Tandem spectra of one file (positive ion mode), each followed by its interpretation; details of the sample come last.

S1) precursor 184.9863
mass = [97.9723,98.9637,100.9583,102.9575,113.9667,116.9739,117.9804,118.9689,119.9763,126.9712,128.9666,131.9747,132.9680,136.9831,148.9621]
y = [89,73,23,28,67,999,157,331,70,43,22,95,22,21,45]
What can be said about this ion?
Likely inorganic or metal-containing ion. tR 12.4 min.

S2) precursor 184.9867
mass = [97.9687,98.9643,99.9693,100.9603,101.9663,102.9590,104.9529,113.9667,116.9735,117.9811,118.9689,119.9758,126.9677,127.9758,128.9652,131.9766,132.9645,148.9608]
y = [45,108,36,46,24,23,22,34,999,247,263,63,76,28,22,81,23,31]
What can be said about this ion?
Likely inorganic or metal-containing ion. tR 12.4 min.

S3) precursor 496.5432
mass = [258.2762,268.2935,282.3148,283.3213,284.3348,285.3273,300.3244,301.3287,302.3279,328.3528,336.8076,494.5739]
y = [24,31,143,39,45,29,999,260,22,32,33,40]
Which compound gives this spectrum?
Ion formula C33H70NO+; adduct and structure open. A better scan would help confirm this. tR 11.8 min.

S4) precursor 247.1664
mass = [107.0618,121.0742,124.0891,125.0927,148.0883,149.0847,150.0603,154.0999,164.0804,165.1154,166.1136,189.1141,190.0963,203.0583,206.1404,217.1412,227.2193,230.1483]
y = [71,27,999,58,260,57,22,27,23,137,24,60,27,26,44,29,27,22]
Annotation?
Ion formula C12H19N6+; adduct and structure open. This ion alone may not settle the call. Some main peaks are unassigned, so the spectrum may be mixed. tR 12.2 min.

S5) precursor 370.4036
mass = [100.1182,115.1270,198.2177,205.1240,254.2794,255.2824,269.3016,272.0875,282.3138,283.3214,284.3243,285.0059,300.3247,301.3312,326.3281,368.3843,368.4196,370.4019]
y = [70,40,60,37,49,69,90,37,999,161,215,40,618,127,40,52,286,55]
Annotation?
Ion formula probably C24H52NO+. A better scan would help confirm this. tR 11.5 min.

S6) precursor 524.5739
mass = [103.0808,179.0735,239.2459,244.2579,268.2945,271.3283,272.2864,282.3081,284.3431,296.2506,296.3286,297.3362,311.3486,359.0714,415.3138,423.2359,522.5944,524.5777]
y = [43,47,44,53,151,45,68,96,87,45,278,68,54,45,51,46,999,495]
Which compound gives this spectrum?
Ion formula C35H74NO+; adduct and structure open. A better scan would help confirm this. Some main peaks are unassigned, so the spectrum may be mixed. tR 12.0 min.

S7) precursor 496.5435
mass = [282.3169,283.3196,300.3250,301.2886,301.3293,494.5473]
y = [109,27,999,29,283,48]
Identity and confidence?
Ion formula C33H70NO+; adduct and structure open. A better scan would help confirm this. tR 11.8 min.

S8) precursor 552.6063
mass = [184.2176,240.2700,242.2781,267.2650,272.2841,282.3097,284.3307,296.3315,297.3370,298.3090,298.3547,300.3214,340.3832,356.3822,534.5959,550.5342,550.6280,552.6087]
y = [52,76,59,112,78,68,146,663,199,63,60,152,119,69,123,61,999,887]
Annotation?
Ion formula probably C37H78NO+. tR 11.8 min.

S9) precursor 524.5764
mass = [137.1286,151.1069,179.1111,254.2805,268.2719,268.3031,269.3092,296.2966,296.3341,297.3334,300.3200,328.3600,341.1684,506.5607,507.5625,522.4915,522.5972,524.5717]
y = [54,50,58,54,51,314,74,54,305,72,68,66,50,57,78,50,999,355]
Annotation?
Likely formula C35H73NO ([M+H]+, ion C35H74NO+). tR 11.7 min.

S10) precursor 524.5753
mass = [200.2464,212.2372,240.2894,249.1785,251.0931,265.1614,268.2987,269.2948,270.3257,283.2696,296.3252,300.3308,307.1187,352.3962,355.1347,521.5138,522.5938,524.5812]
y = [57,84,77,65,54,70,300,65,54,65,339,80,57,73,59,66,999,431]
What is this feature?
Ion formula probably C35H74NO+. Some main peaks are unassigned, so the spectrum may be mixed. tR 11.6 min.

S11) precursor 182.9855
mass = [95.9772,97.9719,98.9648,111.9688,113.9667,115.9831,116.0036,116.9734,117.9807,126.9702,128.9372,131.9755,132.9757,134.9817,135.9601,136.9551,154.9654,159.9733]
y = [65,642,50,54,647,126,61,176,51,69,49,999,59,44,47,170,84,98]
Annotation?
Likely inorganic or metal-containing ion. tR 12.6 min.

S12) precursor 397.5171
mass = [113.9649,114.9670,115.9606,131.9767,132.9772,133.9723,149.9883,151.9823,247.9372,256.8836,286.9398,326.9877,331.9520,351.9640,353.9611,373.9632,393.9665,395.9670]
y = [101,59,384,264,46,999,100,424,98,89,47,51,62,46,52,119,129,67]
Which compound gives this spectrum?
Likely inorganic or metal-containing ion. tR 12.9 min.

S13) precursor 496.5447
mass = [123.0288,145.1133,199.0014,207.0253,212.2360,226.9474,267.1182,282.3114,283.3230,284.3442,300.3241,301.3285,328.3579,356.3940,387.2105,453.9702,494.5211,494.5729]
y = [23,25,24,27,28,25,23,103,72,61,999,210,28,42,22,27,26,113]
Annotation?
Ion formula C33H70NO+; adduct and structure open. A better scan would help confirm this. tR 11.3 min.

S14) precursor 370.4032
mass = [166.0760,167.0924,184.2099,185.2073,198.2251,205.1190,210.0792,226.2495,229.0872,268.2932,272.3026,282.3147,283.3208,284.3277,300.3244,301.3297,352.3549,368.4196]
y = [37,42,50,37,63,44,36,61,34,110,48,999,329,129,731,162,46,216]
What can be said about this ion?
Ion formula probably C24H52NO+. A better scan would help confirm this. tR 11.5 min.

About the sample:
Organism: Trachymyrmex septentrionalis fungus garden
Mass spectrometer: maXis
Sample metadata: extract: dichloromethane:methanol 2:1; time: day 0; material: fungus garden; treatment: Trichoderma sp. JKS1884
Project: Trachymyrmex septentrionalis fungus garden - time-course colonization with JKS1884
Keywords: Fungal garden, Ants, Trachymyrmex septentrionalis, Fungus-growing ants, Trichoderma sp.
